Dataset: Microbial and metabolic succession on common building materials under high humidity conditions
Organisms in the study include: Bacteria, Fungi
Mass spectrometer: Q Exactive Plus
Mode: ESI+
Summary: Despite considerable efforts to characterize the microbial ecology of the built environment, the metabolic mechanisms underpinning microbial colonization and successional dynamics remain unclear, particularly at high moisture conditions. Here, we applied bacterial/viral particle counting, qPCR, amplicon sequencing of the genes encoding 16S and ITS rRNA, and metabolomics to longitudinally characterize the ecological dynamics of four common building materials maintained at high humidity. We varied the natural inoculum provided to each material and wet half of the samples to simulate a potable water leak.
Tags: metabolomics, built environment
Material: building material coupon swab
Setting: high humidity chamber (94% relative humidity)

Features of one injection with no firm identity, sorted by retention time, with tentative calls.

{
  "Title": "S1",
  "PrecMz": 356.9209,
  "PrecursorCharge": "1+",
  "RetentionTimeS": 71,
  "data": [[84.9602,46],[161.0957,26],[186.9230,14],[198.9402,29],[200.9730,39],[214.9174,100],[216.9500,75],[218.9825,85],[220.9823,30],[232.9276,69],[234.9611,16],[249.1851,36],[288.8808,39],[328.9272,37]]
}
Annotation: Reads as inorganic or metal-containing ion. Estimated probability 0.80.

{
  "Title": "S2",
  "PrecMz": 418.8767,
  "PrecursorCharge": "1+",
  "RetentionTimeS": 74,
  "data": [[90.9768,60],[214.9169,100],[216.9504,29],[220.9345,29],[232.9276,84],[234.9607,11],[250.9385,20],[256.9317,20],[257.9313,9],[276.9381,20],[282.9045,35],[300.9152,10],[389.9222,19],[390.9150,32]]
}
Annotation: Reads as inorganic or metal-containing ion. Estimated probability 0.80.

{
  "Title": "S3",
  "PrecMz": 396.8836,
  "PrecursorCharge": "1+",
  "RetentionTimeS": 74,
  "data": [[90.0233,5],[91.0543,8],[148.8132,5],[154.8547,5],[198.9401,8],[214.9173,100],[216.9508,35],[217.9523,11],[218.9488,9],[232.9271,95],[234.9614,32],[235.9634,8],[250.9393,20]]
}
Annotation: Reads as inorganic or metal-containing ion. Estimated probability 0.80.

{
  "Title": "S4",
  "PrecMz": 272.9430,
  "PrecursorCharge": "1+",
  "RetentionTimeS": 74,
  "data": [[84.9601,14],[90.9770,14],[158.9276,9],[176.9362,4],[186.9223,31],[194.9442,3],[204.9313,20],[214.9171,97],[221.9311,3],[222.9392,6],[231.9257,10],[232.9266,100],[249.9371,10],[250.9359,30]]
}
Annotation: Reads as inorganic or metal-containing ion. Estimated probability 0.80.

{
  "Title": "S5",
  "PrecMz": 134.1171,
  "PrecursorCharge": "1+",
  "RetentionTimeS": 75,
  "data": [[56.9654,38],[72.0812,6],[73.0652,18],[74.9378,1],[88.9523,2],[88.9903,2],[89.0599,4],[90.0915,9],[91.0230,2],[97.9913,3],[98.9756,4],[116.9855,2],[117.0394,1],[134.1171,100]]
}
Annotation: Best ion formula, uncertain: C6H16NO2+. A better scan would help confirm this.

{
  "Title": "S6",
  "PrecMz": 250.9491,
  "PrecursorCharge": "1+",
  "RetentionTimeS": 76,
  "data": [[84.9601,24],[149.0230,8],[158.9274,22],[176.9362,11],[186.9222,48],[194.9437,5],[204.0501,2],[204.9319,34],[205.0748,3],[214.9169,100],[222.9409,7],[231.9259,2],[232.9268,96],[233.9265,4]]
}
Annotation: Reads as inorganic or metal-containing ion. Estimated probability 0.80.

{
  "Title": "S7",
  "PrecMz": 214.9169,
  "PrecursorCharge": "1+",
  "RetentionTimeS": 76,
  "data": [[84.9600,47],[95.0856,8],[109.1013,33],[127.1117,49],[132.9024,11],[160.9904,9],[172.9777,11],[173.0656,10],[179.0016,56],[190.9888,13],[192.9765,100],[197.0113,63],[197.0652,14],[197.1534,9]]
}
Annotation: Not annotated.

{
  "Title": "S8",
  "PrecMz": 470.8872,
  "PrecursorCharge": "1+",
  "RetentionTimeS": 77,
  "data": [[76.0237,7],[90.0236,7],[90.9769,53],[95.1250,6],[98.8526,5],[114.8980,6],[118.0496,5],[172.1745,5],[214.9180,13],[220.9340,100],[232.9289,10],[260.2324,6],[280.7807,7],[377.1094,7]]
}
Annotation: Reads as inorganic or metal-containing ion. Estimated probability 0.80.

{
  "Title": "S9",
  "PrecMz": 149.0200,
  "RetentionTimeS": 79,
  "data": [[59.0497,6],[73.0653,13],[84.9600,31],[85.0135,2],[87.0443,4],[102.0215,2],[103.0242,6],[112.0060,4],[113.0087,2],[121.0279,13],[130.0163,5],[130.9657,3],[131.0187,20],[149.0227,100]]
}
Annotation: Unassigned.

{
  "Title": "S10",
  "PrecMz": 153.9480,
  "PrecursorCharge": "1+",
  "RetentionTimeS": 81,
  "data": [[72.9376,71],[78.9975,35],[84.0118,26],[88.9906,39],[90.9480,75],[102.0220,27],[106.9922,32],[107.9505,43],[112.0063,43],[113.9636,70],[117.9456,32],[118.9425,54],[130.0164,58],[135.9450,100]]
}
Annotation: Reads as inorganic or metal-containing ion. Estimated probability 0.80.

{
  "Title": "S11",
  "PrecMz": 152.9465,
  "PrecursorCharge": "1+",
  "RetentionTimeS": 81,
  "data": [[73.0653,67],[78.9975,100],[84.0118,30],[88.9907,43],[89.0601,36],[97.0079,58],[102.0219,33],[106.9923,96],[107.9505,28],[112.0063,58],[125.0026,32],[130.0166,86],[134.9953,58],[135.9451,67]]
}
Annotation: No annotation.

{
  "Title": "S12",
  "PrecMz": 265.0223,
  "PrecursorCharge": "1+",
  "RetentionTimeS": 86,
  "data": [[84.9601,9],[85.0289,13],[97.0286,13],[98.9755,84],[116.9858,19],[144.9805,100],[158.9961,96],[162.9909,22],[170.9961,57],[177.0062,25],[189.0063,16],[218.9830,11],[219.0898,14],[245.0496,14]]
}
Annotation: Probably not a sample metabolite as such: calcium adduct ion, CaC7H13O8+. Estimated probability 0.68.

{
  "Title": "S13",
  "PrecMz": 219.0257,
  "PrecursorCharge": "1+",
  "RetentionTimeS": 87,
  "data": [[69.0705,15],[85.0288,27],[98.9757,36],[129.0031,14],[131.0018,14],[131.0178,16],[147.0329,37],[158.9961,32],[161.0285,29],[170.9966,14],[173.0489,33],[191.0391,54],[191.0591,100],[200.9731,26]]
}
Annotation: C6H12KO6+; most likely C6H12O6 as [M+K]+. No structure assigned. Much of the strong signal is not assigned to this ion.

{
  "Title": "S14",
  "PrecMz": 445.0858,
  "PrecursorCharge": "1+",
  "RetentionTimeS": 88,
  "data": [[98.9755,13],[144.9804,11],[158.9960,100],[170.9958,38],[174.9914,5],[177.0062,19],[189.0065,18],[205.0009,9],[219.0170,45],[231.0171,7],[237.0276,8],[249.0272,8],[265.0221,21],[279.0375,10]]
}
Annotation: Losses from the precursor: C6H12O6 to 265.0221.

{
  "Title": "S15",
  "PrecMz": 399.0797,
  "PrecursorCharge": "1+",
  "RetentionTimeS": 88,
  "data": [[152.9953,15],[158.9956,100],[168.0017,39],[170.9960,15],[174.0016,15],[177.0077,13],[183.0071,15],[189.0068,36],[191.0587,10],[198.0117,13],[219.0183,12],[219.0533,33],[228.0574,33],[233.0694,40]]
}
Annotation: Losses from the precursor: C6H12O6 to 219.0183.
